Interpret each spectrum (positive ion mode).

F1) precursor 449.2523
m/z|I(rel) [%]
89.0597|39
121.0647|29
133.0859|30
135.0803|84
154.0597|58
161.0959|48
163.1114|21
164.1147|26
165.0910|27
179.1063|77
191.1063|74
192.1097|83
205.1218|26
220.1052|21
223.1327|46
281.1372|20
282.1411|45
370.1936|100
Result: Likely formula C25H36O7 ([M+H]+, ion C25H37O7+). Likely class: Benzene and substituted derivatives. A better scan would help confirm this. (p = 0.89). Retention 3.5 min.
Peak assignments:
281.1372 C15H21O5+
223.1327 C13H19O3+
205.1218 C13H17O2+
191.1063 C12H15O2+
179.1063 C11H15O2+
165.0910 C10H13O2+
163.1114 C11H15O+
161.0959 C11H13O+
135.0803 C9H11O+
121.0647 C8H9O+
Ranked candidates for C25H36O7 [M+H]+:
CC(C)(c1ccc(OCCOCCO)cc1)c1ccc(OCCOCCOCCO)cc1 (in silico), p=0.11
CC(C)(c1ccc(OCCOCCO)cc1)c1ccc(OCCOCCO)c(CCO)c1, p=0.06
CC(C)(c1ccc(OCCO)cc1)c1ccc(OCCOCCOCCOCCO)cc1 (in silico), p=0.04
other, p=0.79

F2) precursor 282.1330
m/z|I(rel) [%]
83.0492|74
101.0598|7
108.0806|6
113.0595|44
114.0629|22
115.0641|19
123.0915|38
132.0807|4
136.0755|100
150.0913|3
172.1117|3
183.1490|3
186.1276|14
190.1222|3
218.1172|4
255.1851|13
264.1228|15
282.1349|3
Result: Likely formula C14H19NO5 ([M+H]+, ion C14H20NO5+). (p = 0.82). Retention 2.4 min.
Peak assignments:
282.1349 C14H20NO5+ (precursor)
264.1228 C14H18NO4+ (loss of H2O)
218.1172 C13H16NO2+ (loss of CH2O2 + H2O)
186.1276 C13H16N+ (loss of CH4O5)
136.0755 C8H10NO+
132.0807 C9H10N+
113.0595 C6H9O2+
108.0806 C7H10N+
101.0598 C5H9O2+
83.0492 C5H7O+

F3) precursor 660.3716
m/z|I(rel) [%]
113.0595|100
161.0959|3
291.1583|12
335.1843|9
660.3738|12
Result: Ion formula probably C36H54NO10+. A better scan would help confirm this. (p = 0.79). Retention 5.9 min.
Peak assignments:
660.3738 C36H54NO10+ (precursor)
335.1843 C19H27O5+
291.1583 C17H23O4+
113.0595 C6H9O2+

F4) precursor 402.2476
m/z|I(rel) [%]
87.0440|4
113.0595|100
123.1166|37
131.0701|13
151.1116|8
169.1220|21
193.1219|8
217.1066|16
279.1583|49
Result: Likely formula C20H32O7 ([M+NH4]+, ion C20H36NO7+). (p = 0.88). Retention 4.2 min.
Peak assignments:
217.1066 C10H17O5+
193.1219 C12H17O2+
169.1220 C10H17O2+
151.1116 C10H15O+
131.0701 C6H11O3+
123.1166 C9H15+
113.0595 C6H9O2+

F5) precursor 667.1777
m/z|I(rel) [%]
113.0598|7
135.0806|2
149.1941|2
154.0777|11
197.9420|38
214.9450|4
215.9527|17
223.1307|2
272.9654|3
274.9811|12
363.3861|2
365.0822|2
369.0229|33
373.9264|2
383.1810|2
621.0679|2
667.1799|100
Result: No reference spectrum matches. No formula scored well. Small ions: 135.0806 C9H11O+, 113.0598 C6H9O2+. Retention 3.7 min.

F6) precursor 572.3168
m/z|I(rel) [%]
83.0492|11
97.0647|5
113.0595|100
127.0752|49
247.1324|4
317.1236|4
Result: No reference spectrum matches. No formula scored well. Small ions: 127.0752 C7H11O2+, 113.0595 C6H9O2+, 97.0647 C6H9O+, 83.0492 C5H7O+. Retention 6.0 min.

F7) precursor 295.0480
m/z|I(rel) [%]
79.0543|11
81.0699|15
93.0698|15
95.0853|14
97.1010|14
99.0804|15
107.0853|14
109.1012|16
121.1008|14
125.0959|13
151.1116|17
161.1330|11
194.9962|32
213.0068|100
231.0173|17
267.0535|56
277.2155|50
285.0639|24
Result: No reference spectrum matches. No formula scored well. Losses from the precursor: CO to 267.0535. Small ions: 125.0959 C8H13O+, 109.1012 C8H13+, 107.0853 C8H11+, 99.0804 C6H11O+, 97.1010 C7H13+, 95.0853 C7H11+, 93.0698 C7H9+, 81.0699 C6H9+, 79.0543 C6H7+. Retention 3.5 min.

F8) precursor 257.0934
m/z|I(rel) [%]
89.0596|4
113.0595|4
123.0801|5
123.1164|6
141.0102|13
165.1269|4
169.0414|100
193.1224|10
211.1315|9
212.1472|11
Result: Ion formula probably C13H18ClO3+. (p = 0.60). Retention 2.8 min.
Peak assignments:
193.1224 C12H17O2+ (loss of CHClO)
169.0414 C9H10ClO+ (loss of C4H8O2)
141.0102 C7H6ClO+
123.1164 C9H15+
123.0801 C8H11O+
113.0595 C6H9O2+

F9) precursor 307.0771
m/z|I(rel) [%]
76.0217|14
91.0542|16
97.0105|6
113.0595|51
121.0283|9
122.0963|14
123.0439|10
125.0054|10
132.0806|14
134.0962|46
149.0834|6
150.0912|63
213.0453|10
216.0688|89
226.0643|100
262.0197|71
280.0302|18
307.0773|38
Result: Likely formula C11H18N2O4S2 ([M+H]+, ion C11H19N2O4S2+). (p = 0.84). Retention 3.1 min.
Peak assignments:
307.0773 C11H19N2O4S2+ (precursor)
262.0197 C9H12NO4S2+ (loss of C2H7N)
216.0688 C9H14NO3S+ (loss of C2H5NOS)
213.0453 C9H11NO3S+•
150.0912 C9H12NO+
134.0962 C9H12N+
132.0806 C9H10N+
125.0054 C6H5OS+
123.0439 C7H7O2+
122.0963 C8H12N+
121.0283 C7H5O2+
113.0595 C6H9O2+
97.0105 C5H5S+
91.0542 C7H7+
76.0217 C2H6NS+
Ranked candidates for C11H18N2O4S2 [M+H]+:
1-N,3-N-diethyl-4-methylbenzene-1,3-disulfonamide, CCNS(=O)(=O)c1ccc(C)c(S(=O)(=O)NCC)c1, p=0.14
other, p=0.86

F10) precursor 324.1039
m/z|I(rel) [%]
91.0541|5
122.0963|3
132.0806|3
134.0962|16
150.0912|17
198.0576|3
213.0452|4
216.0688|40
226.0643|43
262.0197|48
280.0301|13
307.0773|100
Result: Ion formula probably C11H22N3O4S2+. Another ion of the same compound would help confirm this. (p = 0.82). Retention 3.2 min.
Peak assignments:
307.0773 C11H19N2O4S2+ (loss of NH3)
226.0643 C9H12N3O2S+ (loss of C2H10O2S)
216.0688 C9H14NO3S+
150.0912 C9H12NO+
134.0962 C9H12N+
91.0541 C7H7+

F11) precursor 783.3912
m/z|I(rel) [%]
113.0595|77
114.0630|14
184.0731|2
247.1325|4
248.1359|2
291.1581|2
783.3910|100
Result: Likely formula C41H60O13 ([M+Na]+, ion C41H60NaO13+). (p = 0.74). Retention 5.8 min.
Peak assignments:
783.3910 C41H60NaO13+ (precursor)
247.1325 C15H19O3+
113.0595 C6H9O2+
Ranked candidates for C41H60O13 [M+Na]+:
C=C(C)C(=O)OCCOCCOCCOCCOCCOc1ccc(C(C)(C)c2ccc(OCCOCCOCCOCCOC(=O)C(=C)C)cc2)cc1, p=0.46
other, p=0.54

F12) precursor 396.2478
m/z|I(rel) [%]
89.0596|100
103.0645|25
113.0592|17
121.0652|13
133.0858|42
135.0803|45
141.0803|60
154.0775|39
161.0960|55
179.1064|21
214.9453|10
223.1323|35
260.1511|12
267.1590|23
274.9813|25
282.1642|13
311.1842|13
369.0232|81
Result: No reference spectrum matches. No formula scored well. Small ions: 135.0803 C9H11O+, 133.0858 C6H13O3+, 121.0652 C8H9O+, 113.0592 C6H9O2+, 89.0596 C4H9O2+. Commonly read as 133.0858 (polyethylene glycol unit), 89.0596 (polyethylene glycol unit), though other structures fit. Retention 4.0 min.

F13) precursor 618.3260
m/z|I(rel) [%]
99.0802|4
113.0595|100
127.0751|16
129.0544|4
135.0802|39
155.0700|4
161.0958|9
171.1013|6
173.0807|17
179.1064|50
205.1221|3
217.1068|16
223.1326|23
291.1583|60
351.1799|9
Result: [M+NH4]+ of C33H44O10; a weak lead is C=C(C)C(=O)OCCOCC(O)COc1ccc(C(C)(C)c2ccc(OCC(O)COCCOC(=O)C(=C)C)cc2)cc1 or something close to it. Likely class: Benzene and substituted derivatives. (p = 0.52). Retention 5.2 min.
Peak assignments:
351.1799 C19H27O6+
291.1583 C17H23O4+
223.1326 C13H19O3+
217.1068 C10H17O5+
179.1064 C11H15O2+
173.0807 C8H13O4+
171.1013 C9H15O3+
161.0958 C11H13O+
155.0700 C8H11O3+
135.0802 C9H11O+
127.0751 C7H11O2+
113.0595 C6H9O2+

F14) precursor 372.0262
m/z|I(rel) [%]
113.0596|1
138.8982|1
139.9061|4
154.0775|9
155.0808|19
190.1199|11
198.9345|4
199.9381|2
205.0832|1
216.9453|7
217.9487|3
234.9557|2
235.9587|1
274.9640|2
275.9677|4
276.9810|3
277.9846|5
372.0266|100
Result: Reads as inorganic or metal-containing ion. (p = 0.80). Retention 3.7 min.

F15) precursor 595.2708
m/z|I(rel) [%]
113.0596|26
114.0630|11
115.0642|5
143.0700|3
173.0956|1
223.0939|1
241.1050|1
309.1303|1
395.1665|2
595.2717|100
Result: Ion formula probably C28H44NaO12+. Another ion of the same compound would help confirm this. (p = 0.72). Retention 5.1 min.
Peak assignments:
595.2717 C28H44NaO12+ (precursor)
395.1665 C18H28NaO8+
173.0956 C12H13O+
143.0700 C7H11O3+
113.0596 C6H9O2+

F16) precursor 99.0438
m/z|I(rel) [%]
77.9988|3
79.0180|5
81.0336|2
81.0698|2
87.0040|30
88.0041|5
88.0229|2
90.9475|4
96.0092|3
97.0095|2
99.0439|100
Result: Ion formula probably C5H7O2+. May be an in-source fragment. Retention 1.8 min.

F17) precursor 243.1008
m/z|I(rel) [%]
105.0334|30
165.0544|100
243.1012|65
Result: Likely formula C15H14O3 ([M+H]+, ion C15H15O3+). Likely class: Benzene and substituted derivatives. (p = 1.00). Retention 4.3 min.
Peak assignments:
243.1012 C15H15O3+ (precursor)
165.0544 C9H9O3+ (loss of C6H6)
105.0334 C7H5O+

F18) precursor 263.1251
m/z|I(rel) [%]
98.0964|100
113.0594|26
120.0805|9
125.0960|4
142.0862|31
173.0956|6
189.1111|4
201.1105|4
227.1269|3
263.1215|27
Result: Ion formula probably C13H20NaO4+. Another ion of the same compound would help confirm this. Retention 2.4 min.

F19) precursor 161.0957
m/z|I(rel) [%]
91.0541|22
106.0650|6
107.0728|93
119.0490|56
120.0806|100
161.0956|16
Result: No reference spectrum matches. No formula scored well. Losses from the precursor: C3H6 to 119.0490. Small ions: 120.0806 C8H10N+, 106.0650 C7H8N+, 91.0541 C7H7+. Commonly read as 120.0806 (phenylalanine immonium), 91.0541 (benzyl or tropylium), though other structures fit. Retention 3.4 min.

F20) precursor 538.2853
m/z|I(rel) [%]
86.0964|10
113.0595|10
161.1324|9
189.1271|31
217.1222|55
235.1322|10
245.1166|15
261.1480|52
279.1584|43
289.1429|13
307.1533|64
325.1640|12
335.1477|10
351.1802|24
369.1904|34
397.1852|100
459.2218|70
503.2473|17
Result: Ion formula probably C25H40N5O8+. Another ion of the same compound would help confirm this. (p = 0.62). Retention 2.6 min.
Peak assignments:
503.2473 C25H35N4O7+ (loss of H2O + NH3)
459.2218 C23H31N4O6+ (loss of C2H9NO2)
397.1852 C20H29O8+
369.1904 C19H29O7+
351.1802 C19H27O6+
335.1477 C18H23O6+
325.1640 C17H25O6+
307.1533 C17H23O5+
289.1429 C17H21O4+
279.1584 C16H23O4+
261.1480 C16H21O3+
245.1166 C15H17O3+
235.1322 C14H19O3+
217.1222 C14H17O2+
189.1271 C13H17O+
161.1324 C12H17+
113.0595 C6H9O2+
86.0964 C5H12N+

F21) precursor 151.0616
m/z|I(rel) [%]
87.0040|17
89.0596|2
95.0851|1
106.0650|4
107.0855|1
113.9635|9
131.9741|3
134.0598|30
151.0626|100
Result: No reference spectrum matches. No formula scored well. Small ions: 106.0650 C7H8N+, 89.0596 C4H9O2+. Retention 6.3 min.

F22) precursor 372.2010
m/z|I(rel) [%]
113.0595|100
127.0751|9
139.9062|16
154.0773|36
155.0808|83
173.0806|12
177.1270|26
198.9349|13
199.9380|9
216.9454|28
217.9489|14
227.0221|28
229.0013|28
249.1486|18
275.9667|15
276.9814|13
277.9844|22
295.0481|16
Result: Ion formula probably C18H30NO7+. Retention 3.6 min.

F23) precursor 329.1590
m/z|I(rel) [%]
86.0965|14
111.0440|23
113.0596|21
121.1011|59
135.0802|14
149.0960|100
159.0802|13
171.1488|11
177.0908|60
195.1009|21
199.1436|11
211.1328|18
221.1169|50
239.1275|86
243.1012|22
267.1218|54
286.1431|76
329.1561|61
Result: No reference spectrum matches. No formula scored well. Losses from the precursor: C6H12O6 to 149.0960. Small ions: 171.1488 C9H19N2O+, 149.0960 C10H13O+, 135.0802 C9H11O+, 121.1011 C9H13+, 113.0596 C6H9O2+, 111.0440 C6H7O2+, 86.0965 C5H12N+. Retention 2.5 min.

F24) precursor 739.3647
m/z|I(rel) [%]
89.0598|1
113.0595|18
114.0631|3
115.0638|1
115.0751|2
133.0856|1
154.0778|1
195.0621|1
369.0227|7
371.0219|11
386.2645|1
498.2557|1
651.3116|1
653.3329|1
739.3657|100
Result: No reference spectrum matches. No formula scored well. Small ions: 115.0751 C6H11O2+, 113.0595 C6H9O2+. Retention 5.8 min.

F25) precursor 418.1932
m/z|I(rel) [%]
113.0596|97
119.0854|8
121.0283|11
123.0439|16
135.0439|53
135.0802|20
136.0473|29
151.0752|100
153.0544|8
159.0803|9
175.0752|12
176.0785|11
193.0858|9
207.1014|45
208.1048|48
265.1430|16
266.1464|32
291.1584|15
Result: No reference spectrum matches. No formula scored well. Small ions: 153.0544 C8H9O3+, 151.0752 C9H11O2+, 135.0802 C9H11O+, 123.0439 C7H7O2+, 119.0854 C9H11+, 113.0596 C6H9O2+. Retention 4.6 min.

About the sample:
Organism or sample type: Homo sapiens
Mass spectrometer: Q Exactive
Preparation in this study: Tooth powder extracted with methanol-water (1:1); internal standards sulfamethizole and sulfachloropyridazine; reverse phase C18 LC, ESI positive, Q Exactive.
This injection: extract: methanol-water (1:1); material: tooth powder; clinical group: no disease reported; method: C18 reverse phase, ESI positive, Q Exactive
Study: phase2 1000 teeth
